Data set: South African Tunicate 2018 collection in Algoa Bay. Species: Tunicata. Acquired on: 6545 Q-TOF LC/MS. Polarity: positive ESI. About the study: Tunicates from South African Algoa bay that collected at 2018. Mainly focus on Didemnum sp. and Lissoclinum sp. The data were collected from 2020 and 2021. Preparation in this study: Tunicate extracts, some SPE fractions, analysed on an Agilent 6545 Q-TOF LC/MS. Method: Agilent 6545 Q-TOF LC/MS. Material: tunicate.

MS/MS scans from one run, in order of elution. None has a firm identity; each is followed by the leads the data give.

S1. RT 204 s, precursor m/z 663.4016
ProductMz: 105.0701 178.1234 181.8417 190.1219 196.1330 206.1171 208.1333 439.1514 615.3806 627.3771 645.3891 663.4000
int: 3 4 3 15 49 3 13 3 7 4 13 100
annotation: [C8H9+] [C11H16NO+] - [C12H16NO+] [C11H18NO2+] [C12H16NO2+] [C12H18NO2+] [C23H23N2O7+] [C38H51N2O5+ (loss of CH4O2)] [C39H51N2O5+ (loss of 2 H2O)] [C39H53N2O6+ (loss of H2O)] [C39H55N2O7+ (precursor)]
Best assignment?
Tentative composition C39H55N2O7+. Estimated probability 0.59.

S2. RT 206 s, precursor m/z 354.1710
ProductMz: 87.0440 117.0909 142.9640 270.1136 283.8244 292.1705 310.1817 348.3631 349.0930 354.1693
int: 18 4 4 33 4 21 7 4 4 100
annotation: [C4H7O2+] [C6H13O2+] - [C11H21NNaO3S+ (loss of C5H8O)] - [C15H27NNaOS+ (loss of CH2O3)] [C15H29NNaO2S+ (loss of CO2)] - - [C16H29NNaO4S+ (precursor)]
Annotation?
C16H29NNaO4S+; most likely C16H29NO4S as [M+Na]+. No structure assigned. Another ion of the same compound would help confirm this. Estimated probability 0.86.

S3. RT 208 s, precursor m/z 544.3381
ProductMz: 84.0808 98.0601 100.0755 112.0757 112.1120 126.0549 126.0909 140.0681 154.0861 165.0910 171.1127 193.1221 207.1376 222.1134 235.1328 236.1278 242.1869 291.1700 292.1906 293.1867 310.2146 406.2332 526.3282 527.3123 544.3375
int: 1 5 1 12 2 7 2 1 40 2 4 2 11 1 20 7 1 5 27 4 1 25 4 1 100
annotation: - [C5H8NO+] - [C6H10NO+] [C7H14N+] [C6H8NO2+] - - [C8H12NO2+] [C10H13O2+] [C8H15N2O2+] [C12H17O2+] [C13H19O2+] - [C14H19O3+] [C13H18NO3+] - [C16H23N2O3+] [C17H26NO3+] [C16H25N2O3+] - [C21H32N3O5+] [C30H44N3O5+ (loss of H2O)] - [C30H46N3O6+ (precursor)]
What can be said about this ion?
Tentative composition C30H46N3O6+. Estimated probability 0.69.
